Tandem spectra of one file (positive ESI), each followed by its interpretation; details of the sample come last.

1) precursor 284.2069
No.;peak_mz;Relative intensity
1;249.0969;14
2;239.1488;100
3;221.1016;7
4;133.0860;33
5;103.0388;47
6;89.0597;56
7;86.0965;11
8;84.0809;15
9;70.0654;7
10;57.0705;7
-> Likely formula C12H26O6 ([M+NH4]+, ion C12H30NO6+). It comes off at 251 s. CE 30.
Peak formulas, by exact mass: 57.0705 C4H9+ | 89.0597 C4H9O2+ | 103.0388 C4H7O3+ | 239.1488 C10H23O6+ (C2H7N lost)

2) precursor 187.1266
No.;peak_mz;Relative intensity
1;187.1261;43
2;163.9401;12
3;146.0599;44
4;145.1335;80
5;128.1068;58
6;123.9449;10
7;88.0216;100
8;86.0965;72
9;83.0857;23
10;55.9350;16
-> Ion formula C9H19N2S+; adduct and structure open. A better scan would help confirm this. The spectrum may be mixed. It comes off at 249 s. CE 30.

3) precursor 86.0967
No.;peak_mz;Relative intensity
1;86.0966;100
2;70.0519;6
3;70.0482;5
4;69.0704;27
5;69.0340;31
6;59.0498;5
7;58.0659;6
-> Ion formula C5H12N+; adduct and structure open. A better scan would help confirm this. It comes off at 227 s. CE 30.

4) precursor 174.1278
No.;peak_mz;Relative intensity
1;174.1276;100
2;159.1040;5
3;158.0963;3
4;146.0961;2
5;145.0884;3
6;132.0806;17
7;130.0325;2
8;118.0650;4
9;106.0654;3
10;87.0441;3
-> Tentatively 2,2,4-Trimethyl-1,2-dihydroquinoline, CC1=CC(C)(C)Nc2ccccc21 (C12H15N, [M+H]+). Likely class: Quinolines and derivatives. It comes off at 236 s. CE 30.
Structure candidates for C12H15N [M+H]+, most likely first: 2,2,4-Trimethyl-1,2-dihydroquinoline, CC1=CC(C)(C)Nc2ccccc21, p=0.64 | not listed, p=0.36
Peak formulas, by exact mass: 106.0654 C7H8N+ (C5H8 lost) | 118.0650 C8H8N+ (C4H8 lost) | 132.0806 C9H10N+ (C3H6 lost) | 145.0884 C10H11N+• | 146.0961 C10H12N+ (C2H4 lost) | 158.0963 C11H12N+ (CH4 lost) | 159.1040 C11H13N+• | 174.1276 C12H16N+ (precursor)

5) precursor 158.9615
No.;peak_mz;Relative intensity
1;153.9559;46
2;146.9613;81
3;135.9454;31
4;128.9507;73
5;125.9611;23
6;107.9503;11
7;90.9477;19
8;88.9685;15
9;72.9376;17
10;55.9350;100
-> Likely inorganic or metal-containing ion. It comes off at 234 s. CE 30.

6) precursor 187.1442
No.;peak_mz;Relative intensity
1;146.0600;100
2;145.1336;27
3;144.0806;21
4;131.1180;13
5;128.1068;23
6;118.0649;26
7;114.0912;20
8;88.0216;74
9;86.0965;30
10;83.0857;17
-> Ion formula C9H19N2O2+; adduct and structure open. Much of the strong signal is not assigned to this ion. The spectrum may be mixed. It comes off at 222 s. CE 30.

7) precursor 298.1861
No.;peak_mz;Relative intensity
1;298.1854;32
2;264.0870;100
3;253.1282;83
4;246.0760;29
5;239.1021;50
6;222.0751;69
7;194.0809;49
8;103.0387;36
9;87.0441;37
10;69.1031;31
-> Ion formula C12H28NO7+; adduct and structure open. A better scan would help confirm this. It comes off at 237 s. CE 30.

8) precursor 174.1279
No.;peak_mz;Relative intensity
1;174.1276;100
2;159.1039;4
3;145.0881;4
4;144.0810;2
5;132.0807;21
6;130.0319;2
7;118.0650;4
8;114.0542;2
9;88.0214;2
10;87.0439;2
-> Tentatively 2,2,4-Trimethyl-1,2-dihydroquinoline, CC1=CC(C)(C)Nc2ccccc21 (C12H15N, [M+H]+). Likely class: Quinolines and derivatives. It comes off at 218 s. CE 30.
Structure candidates for C12H15N [M+H]+, most likely first: 2,2,4-Trimethyl-1,2-dihydroquinoline, CC1=CC(C)(C)Nc2ccccc21, p=0.64 | not listed, p=0.36
Peak formulas, by exact mass: 118.0650 C8H8N+ (C4H8 lost) | 132.0807 C9H10N+ (C3H6 lost) | 144.0810 C10H10N+ (C2H6 lost) | 145.0881 C10H11N+• | 159.1039 C11H13N+• | 174.1276 C12H16N+ (precursor)

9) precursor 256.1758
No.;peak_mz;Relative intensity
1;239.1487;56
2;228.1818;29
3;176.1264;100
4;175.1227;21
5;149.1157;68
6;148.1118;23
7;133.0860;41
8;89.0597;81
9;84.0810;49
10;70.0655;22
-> Ion formula C10H26NO6+; adduct and structure open. A better scan would help confirm this. The spectrum may be mixed. It comes off at 245 s. CE 30.

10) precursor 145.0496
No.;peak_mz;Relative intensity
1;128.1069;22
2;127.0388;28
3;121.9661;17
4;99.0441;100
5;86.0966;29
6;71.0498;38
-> Precursor loses CH2O2 to 99.0441, C2H2O3 to 71.0498. Small ions: 127.0388 C6H7O3+, 99.0441 C5H7O2+, 71.0498 C4H7O+. No confident formula. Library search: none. The spectrum may be mixed. It comes off at 238 s. CE 30.

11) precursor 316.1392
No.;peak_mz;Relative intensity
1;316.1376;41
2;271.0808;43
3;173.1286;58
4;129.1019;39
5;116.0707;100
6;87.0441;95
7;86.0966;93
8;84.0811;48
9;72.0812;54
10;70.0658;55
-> Tentative composition C14H22NO7+. The call may need more than this one scan. It comes off at 250 s. CE 30.
Peak formulas, by exact mass: 87.0441 C4H7O2+ | 271.0808 C12H15O7+ (C2H7N lost) | 316.1376 C14H22NO7+ (precursor)

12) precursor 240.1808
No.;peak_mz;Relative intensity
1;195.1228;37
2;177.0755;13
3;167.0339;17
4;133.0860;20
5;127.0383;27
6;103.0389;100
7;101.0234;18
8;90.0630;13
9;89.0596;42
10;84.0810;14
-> Likely formula C10H22O5 ([M+NH4]+, ion C10H26NO5+). Likely class: Organooxygen compounds. A better scan would help confirm this. It comes off at 216 s. CE 30.
Structure candidates for C10H22O5 [M+NH4]+, most likely first: 3,6,9,12-Tetraoxatetradecan-1-ol, CCOCCOCCOCCOCCO, p=0.39 | not listed, p=0.61
Peak formulas, by exact mass: 89.0596 C4H9O2+ | 101.0234 C4H5O3+ | 103.0389 C4H7O3+ | 195.1228 C8H19O5+ (C2H7N lost)

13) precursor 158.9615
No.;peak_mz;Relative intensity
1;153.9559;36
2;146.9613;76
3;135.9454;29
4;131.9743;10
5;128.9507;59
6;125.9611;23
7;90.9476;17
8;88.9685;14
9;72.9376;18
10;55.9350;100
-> Likely inorganic or metal-containing ion. It comes off at 218 s. CE 30.

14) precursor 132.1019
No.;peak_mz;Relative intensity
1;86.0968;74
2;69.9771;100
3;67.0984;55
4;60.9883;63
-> Ion formula C6H14NO2+; adduct and structure open. Possibly formed in the source. Much of the strong signal is not assigned to this ion. It comes off at 223 s. CE 30.

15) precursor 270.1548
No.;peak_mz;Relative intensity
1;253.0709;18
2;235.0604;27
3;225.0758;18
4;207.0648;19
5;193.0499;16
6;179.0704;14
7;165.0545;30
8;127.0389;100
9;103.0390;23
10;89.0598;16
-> Tentative composition C10H24NO7+. It comes off at 242 s. CE 30.
Peak formulas, by exact mass: 89.0598 C4H9O2+ | 103.0390 C4H7O3+ | 127.0389 C6H7O3+

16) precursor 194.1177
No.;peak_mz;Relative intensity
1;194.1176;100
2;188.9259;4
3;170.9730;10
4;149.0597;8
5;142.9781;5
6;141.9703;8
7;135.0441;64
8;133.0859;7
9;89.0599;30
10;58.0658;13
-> Precursor loses C2H7N to 149.0597, C3H9N to 135.0441. Small ions: 89.0599 C4H9O2+, 58.0658 C3H8N+. Often a marker: 89.0599 (polyethylene glycol unit); isomers are possible. No confident formula. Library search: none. It comes off at 224 s. CE 30.

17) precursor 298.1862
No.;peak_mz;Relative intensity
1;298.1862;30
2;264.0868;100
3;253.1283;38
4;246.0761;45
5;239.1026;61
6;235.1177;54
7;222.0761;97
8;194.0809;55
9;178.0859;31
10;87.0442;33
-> Ion formula C12H28NO7+; adduct and structure open. A better scan would help confirm this. Much of the strong signal is not assigned to this ion. It comes off at 253 s. CE 30.

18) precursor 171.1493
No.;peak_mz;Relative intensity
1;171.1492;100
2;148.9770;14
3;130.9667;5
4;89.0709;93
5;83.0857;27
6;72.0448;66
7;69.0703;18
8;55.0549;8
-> Likely formula C9H18N2O ([M+H]+, ion C9H19N2O+). It comes off at 233 s. CE 30.
Structure candidates for C9H18N2O [M+H]+, most likely first: 3-Cyclohexyl-1,1-dimethylurea, CN(C)C(=O)NC1CCCCC1, p=0.27 | not listed, p=0.73
Peak formulas, by exact mass: 55.0549 C4H7+ | 69.0703 C5H9+ | 72.0448 C3H6NO+ (C6H13N lost) | 83.0857 C6H11+ (C3H8N2O lost) | 89.0709 C3H9N2O+ (C6H10 lost) | 171.1492 C9H19N2O+ (precursor)

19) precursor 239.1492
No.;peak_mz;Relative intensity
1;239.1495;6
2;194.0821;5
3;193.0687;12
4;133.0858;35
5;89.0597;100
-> [M+H]+ of C10H22O6, probably pentaethylene glycol, OCCOCCOCCOCCOCCO. Likely class: Organooxygen compounds. It comes off at 236 s. CE 30.
Structure candidates for C10H22O6 [M+H]+, most likely first: pentaethylene glycol, OCCOCCOCCOCCOCCO, p=0.82 | not listed, p=0.18
Peak formulas, by exact mass: 89.0597 C4H9O2+ | 239.1495 C10H23O6+ (precursor)

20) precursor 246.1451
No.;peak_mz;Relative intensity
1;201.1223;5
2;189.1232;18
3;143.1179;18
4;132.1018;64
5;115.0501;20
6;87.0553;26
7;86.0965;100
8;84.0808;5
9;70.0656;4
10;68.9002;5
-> [M+H]+ of C10H19N3O4; a weak lead is Gly-Gly-Leu, CC(C)CC(NC(=O)CNC(=O)CN)C(=O)O or something close to it. Likely class: Carboxylic acids and derivatives. It comes off at 244 s. CE 30.
Structure candidates for C10H19N3O4 [M+H]+, most likely first: Gly-Gly-Leu, CC(C)CC(NC(=O)CNC(=O)CN)C(=O)O, p=0.62 | Gly-Gly-Ile, CCC(C)C(NC(=O)CNC(=O)CN)C(=O)O, p=0.04 | not listed, p=0.34
Peak formulas, by exact mass: 70.0656 C4H8N+ | 84.0808 C5H10N+ | 86.0965 C5H12N+ | 87.0553 C3H7N2O+ | 115.0501 C4H7N2O2+ | 132.1018 C6H14NO2+ | 143.1179 C7H15N2O+ | 189.1232 C8H17N2O3+ (C2H3NO lost)

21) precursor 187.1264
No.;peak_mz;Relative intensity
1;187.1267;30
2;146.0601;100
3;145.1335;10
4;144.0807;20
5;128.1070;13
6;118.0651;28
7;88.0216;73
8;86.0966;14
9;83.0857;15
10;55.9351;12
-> Ion formula C9H19N2S+; adduct and structure open. A better scan would help confirm this. Much of the strong signal is not assigned to this ion. It comes off at 218 s. CE 30.

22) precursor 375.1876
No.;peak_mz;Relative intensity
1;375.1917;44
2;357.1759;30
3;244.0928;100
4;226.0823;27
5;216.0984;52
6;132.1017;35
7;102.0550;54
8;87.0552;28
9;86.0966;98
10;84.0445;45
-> [M+H]+ of C15H26N4O7; a weak lead is Asn-Glu-Ile, CCC(C)C(NC(=O)C(CCC(=O)O)NC(=O)C(N)CC(N)=O)C(=O)O or something close to it. Likely class: Polypeptides. It comes off at 246 s. CE 30.
Structure candidates for C15H26N4O7 [M+H]+, most likely first: Asn-Glu-Ile, CCC(C)C(NC(=O)C(CCC(=O)O)NC(=O)C(N)CC(N)=O)C(=O)O, p=0.34 | Asn-Glu-Leu, CC(C)CC(NC(=O)C(CCC(=O)O)NC(=O)C(N)CC(N)=O)C(=O)O, p=0.03 | not listed, p=0.63
Peak formulas, by exact mass: 84.0445 C4H6NO+ | 86.0966 C5H12N+ | 87.0552 C3H7N2O+ | 102.0550 C4H8NO2+ | 132.1017 C6H14NO2+ | 216.0984 C8H14N3O4+ | 226.0823 C9H12N3O4+ | 244.0928 C9H14N3O5+ | 357.1759 C15H25N4O6+ (H2O lost) | 375.1917 C15H27N4O7+ (precursor)

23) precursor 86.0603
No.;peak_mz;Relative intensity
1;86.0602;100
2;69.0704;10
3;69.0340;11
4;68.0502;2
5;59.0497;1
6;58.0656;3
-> Tentatively 2-Pyrrolidinone, OC1=NCCC1 (C4H7NO, [M+H]+). The spectrum may be mixed. It comes off at 243 s. CE 30.
Structure candidates, most likely first: 2-Pyrrolidinone, OC1=NCCC1 as [M+H]+, p=0.55 | gamma-Aminobutyric acid, NCCCC(=O)O as [M+H-H2O]+, p=0.03 | not listed, p=0.42
Peak formulas, by exact mass: 58.0656 C3H8N+ (CO lost) | 59.0497 C3H7O+ (HCN lost) | 68.0502 C4H6N+ (H2O lost) | 69.0340 C4H5O+ (NH3 lost) | 86.0602 C4H8NO+ (precursor)

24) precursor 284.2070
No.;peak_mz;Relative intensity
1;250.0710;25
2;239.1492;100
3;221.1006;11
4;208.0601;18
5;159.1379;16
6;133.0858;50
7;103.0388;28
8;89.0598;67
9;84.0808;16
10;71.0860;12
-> Likely formula C12H26O6 ([M+NH4]+, ion C12H30NO6+). Likely class: Organooxygen compounds. A better scan would help confirm this. It comes off at 235 s. CE 30.
Structure candidates for C12H26O6 [M+NH4]+, most likely first: 3,6,9,12,15-Pentaoxaheptadecan-1-ol, CCOCCOCCOCCOCCOCCO, p=0.49 | not listed, p=0.51
Peak formulas, by exact mass: 71.0860 C5H11+ | 89.0598 C4H9O2+ | 103.0388 C4H7O3+ | 159.1379 C9H19O2+ | 239.1492 C10H23O6+ (C2H7N lost)

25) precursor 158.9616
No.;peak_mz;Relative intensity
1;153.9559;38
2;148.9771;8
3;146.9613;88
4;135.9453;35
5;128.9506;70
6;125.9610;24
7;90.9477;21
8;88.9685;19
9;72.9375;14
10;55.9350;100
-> Likely inorganic or metal-containing ion. It comes off at 249 s. CE 30.

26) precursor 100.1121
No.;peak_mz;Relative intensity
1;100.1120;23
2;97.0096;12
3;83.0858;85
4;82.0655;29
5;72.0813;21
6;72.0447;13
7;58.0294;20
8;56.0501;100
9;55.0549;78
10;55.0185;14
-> Ion formula C6H14N+; adduct and structure open. A better scan would help confirm this. The spectrum may be mixed. It comes off at 239 s. CE 30.
Peak formulas, by exact mass: 55.0549 C4H7+ (C2H7N lost) | 56.0501 C3H6N+ (C3H8 lost) | 72.0813 C4H10N+ (C2H4 lost) | 83.0858 C6H11+ (NH3 lost) | 100.1120 C6H14N+ (precursor)

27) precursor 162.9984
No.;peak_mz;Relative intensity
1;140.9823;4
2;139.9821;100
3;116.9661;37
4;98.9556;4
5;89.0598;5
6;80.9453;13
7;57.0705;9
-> Likely inorganic or metal-containing ion. The spectrum may be mixed. It comes off at 228 s. CE 30.

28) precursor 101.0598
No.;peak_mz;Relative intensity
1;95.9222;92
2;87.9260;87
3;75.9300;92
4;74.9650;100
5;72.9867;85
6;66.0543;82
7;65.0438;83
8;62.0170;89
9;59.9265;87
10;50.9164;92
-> Tentative composition C5H9O2+. A better scan would help confirm this. Much of the strong signal is not assigned to this ion. The spectrum may be mixed. It comes off at 221 s. CE 30.

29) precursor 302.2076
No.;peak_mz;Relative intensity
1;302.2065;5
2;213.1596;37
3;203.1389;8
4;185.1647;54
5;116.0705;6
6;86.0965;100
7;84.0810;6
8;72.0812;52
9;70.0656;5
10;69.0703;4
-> [M+H]+ of C14H27N3O4; a weak lead is Ile-Val-Ala, CCC(C)C(N)C(=O)NC(C(=O)NC(C)C(=O)O)C(C)C or something close to it. Likely class: Polypeptides. It comes off at 251 s. CE 30.
Structure candidates for C14H27N3O4 [M+H]+, most likely first: Ile-Val-Ala, CCC(C)C(N)C(=O)NC(C(=O)NC(C)C(=O)O)C(C)C, p=0.24 | Val-Ile-Ala, CCC(C)C(NC(=O)C(N)C(C)C)C(=O)NC(C)C(=O)O, p=0.04 | Leu-Val-Ala, CC(C)CC(N)C(=O)NC(C(=O)NC(C)C(=O)O)C(C)C, p=0.03 | not listed, p=0.69
Peak formulas, by exact mass: 69.0703 C5H9+ | 70.0656 C4H8N+ | 72.0812 C4H10N+ | 84.0810 C5H10N+ | 86.0965 C5H12N+ | 116.0705 C5H10NO2+ | 185.1647 C10H21N2O+ | 203.1389 C9H19N2O3+ (C5H9NO lost) | 213.1596 C11H21N2O2+ (C3H7NO2 lost) | 302.2065 C14H28N3O4+ (precursor)

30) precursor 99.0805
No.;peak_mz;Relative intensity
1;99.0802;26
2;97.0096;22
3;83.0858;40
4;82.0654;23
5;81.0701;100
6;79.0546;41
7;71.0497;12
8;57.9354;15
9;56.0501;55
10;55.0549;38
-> Likely formula C6H10O ([M+H]+, ion C6H11O+). The spectrum may be mixed. It comes off at 224 s. CE 30.

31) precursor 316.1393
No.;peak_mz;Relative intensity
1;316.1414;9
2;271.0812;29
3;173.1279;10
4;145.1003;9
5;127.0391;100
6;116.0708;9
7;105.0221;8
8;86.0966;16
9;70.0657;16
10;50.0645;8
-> Precursor loses C2H7N to 271.0812. Ranked ion formulas (unconfirmed): C14H22NO7+ 0.88. Assuming C14H22NO7+: assigned ions: 271.0812 C12H15O7+, 145.1003 C11H13+, 127.0391 C6H7O3+. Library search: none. It comes off at 219 s. CE 30.

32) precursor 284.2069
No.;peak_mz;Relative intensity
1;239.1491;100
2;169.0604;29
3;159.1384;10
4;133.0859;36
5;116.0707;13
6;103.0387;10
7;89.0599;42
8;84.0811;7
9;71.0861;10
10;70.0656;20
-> Likely formula C12H26O6 ([M+NH4]+, ion C12H30NO6+). Likely class: Organooxygen compounds. A better scan would help confirm this. It comes off at 218 s. CE 30.
Structure candidates for C12H26O6 [M+NH4]+, most likely first: 3,6,9,12,15-Pentaoxaheptadecan-1-ol, CCOCCOCCOCCOCCOCCO, p=0.49 | not listed, p=0.51
Peak formulas, by exact mass: 71.0861 C5H11+ | 89.0599 C4H9O2+ | 103.0387 C4H7O3+ | 159.1384 C9H19O2+ | 239.1491 C10H23O6+ (C2H7N lost)

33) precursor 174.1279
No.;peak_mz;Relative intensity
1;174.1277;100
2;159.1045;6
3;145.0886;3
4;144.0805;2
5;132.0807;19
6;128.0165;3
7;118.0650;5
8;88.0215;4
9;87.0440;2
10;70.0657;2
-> Tentatively 2,2,4-Trimethyl-1,2-dihydroquinoline, CC1=CC(C)(C)Nc2ccccc21 (C12H15N, [M+H]+). Likely class: Quinolines and derivatives. It comes off at 252 s. CE 30.
Structure candidates for C12H15N [M+H]+, most likely first: 2,2,4-Trimethyl-1,2-dihydroquinoline, CC1=CC(C)(C)Nc2ccccc21, p=0.63 | not listed, p=0.37
Peak formulas, by exact mass: 70.0657 C4H8N+ | 118.0650 C8H8N+ (C4H8 lost) | 132.0807 C9H10N+ (C3H6 lost) | 144.0805 C10H10N+ (C2H6 lost) | 145.0886 C10H11N+• | 159.1045 C11H13N+• | 174.1277 C12H16N+ (precursor)

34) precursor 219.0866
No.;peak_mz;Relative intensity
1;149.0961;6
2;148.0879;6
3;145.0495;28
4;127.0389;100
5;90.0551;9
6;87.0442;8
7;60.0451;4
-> Likely formula C9H14O6 ([M+H]+, ion C9H15O6+). It comes off at 220 s. CE 30.
Peak formulas, by exact mass: 87.0442 C4H7O2+ | 127.0389 C6H7O3+ (C3H8O3 lost) | 145.0495 C6H9O4+ (C3H6O2 lost)

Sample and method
Instrument: Thermo Scientific Q Exactive Plus
